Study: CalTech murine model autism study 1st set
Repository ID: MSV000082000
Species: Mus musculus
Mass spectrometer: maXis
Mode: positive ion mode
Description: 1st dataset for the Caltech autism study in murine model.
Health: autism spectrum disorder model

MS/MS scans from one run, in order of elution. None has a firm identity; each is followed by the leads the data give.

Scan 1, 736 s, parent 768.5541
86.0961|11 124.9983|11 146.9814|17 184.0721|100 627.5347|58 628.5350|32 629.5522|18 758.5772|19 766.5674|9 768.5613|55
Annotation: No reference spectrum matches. No formula scored well. Neutral losses: C2H8NO4P to 627.5347.

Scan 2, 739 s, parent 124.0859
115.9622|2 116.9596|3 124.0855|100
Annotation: Ion formula probably C6H10N3+. A better scan would help confirm this.

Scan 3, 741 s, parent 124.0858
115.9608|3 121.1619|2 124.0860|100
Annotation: Ion formula probably C6H10N3+. A better scan would help confirm this.

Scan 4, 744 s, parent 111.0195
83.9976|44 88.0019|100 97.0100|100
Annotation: The ion is C2H8O3P+. A better scan would help confirm this.

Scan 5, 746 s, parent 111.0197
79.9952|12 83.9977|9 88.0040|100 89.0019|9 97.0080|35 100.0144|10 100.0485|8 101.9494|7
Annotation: Ion formula probably C2H8O3P+. A better scan would help confirm this. Some main peaks are unassigned, so the spectrum may be mixed.

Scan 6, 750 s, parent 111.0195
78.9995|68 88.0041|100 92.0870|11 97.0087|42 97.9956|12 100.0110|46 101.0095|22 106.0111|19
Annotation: The ion is C2H8O3P+. A better scan would help confirm this. Some main peaks are unassigned, so the spectrum may be mixed.

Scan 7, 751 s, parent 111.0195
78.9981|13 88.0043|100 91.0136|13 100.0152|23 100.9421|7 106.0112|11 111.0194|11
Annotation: The ion is C2H8O3P+. A better scan would help confirm this. Some main peaks are unassigned, so the spectrum may be mixed.

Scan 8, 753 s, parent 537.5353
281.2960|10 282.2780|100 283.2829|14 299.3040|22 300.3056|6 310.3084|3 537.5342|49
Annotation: [M+H]+ of C34H68N2O2; a weak lead is N-[2-(hexadecanoylamino)ethyl]hexadecanamide, CCCCCCCCCCCCCCCC(=O)NCCNC(=O)CCCCCCCCCCCCCCC or something close to it.
Possible structures for C34H68N2O2 [M+H]+ (probability): N-[2-(hexadecanoylamino)ethyl]hexadecanamide, CCCCCCCCCCCCCCCC(=O)NCCNC(=O)CCCCCCCCCCCCCCC (0.68) | other (0.32)
Peaks: 281.2960 = C18H37N2+ | 282.2780 = C18H36NO+ | 299.3040 = C18H39N2O+ | 537.5342 = C34H69N2O2+ precursor

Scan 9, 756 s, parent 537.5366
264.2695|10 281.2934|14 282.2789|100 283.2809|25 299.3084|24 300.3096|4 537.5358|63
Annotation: Ion formula probably C34H69N2O2+. This ion alone may not settle the call.
Peaks: 264.2695 = C18H34N+ | 281.2934 = C18H37N2+ | 282.2789 = C18H36NO+ | 537.5358 = C34H69N2O2+ precursor

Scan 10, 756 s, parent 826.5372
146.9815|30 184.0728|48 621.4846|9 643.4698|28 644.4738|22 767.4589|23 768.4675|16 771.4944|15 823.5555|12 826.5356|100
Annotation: Probably PC 40:10, C48H76NO8P, as [M+H]+.
Peaks: 184.0728 = C5H15NO4P+ | 767.4589 = C45H68O8P+ | 768.4675 = C45H69O8P+• | 771.4944 = C45H72O8P+ | 826.5356 = C48H77NO8P+ precursor

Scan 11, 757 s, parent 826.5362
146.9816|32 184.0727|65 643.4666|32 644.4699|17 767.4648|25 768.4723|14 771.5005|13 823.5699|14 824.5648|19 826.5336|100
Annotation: Ion formula probably C48H77NO8P+.
Peaks: 184.0727 = C5H15NO4P+ | 767.4648 = C45H68O8P+ | 768.4723 = C45H69O8P+• | 826.5336 = C48H77NO8P+ precursor

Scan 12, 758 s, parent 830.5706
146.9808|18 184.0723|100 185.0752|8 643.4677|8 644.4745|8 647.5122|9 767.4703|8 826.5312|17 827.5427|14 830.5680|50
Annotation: Likely formula C48H80NO8P ([M+H]+, ion C48H81NO8P+). Class: Glycerophospholipids.
Peaks: 184.0723 = C5H15NO4P+ | 643.4677 = C36H68O7P+ | 830.5680 = C48H81NO8P+ precursor

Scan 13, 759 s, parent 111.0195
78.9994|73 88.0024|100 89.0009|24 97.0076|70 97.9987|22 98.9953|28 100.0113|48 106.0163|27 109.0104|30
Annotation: Ion formula probably C2H8O3P+. A better scan would help confirm this. Some main peaks are unassigned, so the spectrum may be mixed.

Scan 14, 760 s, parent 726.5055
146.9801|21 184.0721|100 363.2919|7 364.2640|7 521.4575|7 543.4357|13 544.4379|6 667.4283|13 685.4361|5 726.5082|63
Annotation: Likely formula C40H72NO8P ([M+H]+, ion C40H73NO8P+). A better scan would help confirm this.
Peaks: 184.0721 = C5H15NO4P+ | 364.2640 = C25H34NO+ | 543.4357 = C35H59O4+ | 667.4283 = C37H64O8P+ | 726.5082 = C40H73NO8P+ precursor

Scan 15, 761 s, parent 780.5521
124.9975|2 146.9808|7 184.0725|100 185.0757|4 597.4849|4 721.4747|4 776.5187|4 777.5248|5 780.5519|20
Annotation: Ion formula probably C42H80NNaO8P+.
Peaks: 146.9808 = C2H5NaO4P+ | 780.5519 = C42H80NNaO8P+ precursor

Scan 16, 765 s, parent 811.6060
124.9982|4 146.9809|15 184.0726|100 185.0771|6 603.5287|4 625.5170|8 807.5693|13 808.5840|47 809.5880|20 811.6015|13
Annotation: Probably PC 38:4, C46H84NO8P, as [M+H]+. What was isolated is the M+1 isotope of that ion.

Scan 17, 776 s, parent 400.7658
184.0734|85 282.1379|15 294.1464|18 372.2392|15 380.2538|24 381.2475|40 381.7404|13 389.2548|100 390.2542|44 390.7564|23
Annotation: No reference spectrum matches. No formula scored well.

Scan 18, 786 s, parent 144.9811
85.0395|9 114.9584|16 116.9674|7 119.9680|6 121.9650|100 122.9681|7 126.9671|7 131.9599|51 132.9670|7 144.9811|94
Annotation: Reads as inorganic or metal-containing ion.

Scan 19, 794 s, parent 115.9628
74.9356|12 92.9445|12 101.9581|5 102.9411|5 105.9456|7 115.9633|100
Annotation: Reads as inorganic or metal-containing ion. A better scan would help confirm this.

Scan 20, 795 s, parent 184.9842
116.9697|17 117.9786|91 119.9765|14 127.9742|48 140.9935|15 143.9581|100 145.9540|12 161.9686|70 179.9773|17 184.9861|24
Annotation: Reads as inorganic or metal-containing ion.

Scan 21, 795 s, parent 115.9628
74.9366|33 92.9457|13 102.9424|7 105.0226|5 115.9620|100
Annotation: Reads as inorganic or metal-containing ion. A better scan would help confirm this.

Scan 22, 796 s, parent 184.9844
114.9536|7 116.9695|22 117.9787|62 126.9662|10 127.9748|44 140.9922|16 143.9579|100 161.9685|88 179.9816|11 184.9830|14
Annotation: Reads as inorganic or metal-containing ion.

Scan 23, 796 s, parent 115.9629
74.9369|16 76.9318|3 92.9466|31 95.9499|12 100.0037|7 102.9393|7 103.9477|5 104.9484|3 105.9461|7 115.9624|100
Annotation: Reads as inorganic or metal-containing ion. A better scan would help confirm this.

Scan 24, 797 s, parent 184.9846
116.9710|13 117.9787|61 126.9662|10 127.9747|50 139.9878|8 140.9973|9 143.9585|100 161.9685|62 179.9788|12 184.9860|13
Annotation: Reads as inorganic or metal-containing ion.

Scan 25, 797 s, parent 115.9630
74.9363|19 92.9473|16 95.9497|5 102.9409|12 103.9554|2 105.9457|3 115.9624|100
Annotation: Reads as inorganic or metal-containing ion. A better scan would help confirm this.

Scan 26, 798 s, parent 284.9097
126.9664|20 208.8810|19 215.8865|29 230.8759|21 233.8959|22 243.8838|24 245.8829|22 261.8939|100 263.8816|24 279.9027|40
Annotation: Reads as inorganic or metal-containing ion. A better scan would help confirm this.

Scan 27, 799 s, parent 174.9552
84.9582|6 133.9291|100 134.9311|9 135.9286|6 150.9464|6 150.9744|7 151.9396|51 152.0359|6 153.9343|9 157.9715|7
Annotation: Reads as inorganic or metal-containing ion.

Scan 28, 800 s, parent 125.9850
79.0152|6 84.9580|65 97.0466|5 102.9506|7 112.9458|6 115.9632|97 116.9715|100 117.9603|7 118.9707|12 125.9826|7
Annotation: Reads as inorganic or metal-containing ion.

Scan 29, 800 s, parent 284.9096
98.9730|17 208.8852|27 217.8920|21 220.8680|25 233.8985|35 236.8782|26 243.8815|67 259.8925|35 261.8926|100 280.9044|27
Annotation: Reads as inorganic or metal-containing ion. A better scan would help confirm this.

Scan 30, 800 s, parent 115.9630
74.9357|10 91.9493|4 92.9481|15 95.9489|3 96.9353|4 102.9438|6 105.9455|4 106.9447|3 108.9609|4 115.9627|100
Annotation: Reads as inorganic or metal-containing ion. A better scan would help confirm this.
